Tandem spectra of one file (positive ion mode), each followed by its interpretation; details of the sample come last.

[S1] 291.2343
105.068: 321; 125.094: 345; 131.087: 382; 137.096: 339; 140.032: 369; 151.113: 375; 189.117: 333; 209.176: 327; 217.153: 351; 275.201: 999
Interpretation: Ion formula probably C19H31O2+. Elutes at 5.0 min.

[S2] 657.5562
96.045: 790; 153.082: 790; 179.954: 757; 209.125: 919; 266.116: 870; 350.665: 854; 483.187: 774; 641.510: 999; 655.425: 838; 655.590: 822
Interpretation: Ion formula probably C38H74NO7+. The selected precursor is its M+1 isotope peak. Elutes at 8.8 min.

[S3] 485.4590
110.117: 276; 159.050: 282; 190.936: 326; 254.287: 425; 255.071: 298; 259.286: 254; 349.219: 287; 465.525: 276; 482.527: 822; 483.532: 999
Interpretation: Ion formula probably C30H61O4+. Another ion of the same compound would help confirm this. Elutes at 9.4 min.

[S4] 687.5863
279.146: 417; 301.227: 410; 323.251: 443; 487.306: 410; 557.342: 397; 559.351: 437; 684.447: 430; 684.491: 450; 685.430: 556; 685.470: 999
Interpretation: Ion formula probably C42H80NaO5+. Another ion of the same compound would help confirm this. Much of the strong signal is not assigned to this ion. Elutes at 10.2 min.

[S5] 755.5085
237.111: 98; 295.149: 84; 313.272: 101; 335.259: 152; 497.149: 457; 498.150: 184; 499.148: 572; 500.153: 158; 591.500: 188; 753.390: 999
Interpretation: Ion formula probably C40H76KO10+. Another ion of the same compound would help confirm this. Much of the strong signal is not assigned to this ion. Elutes at 10.6 min.

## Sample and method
Sample origin: Cyanobacteria
Acquired on: maXis
Preparation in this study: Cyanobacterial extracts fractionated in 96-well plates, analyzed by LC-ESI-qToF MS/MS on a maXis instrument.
Method: LC-ESI-qToF MS/MS, maXis
Dataset: Cyanobacteria
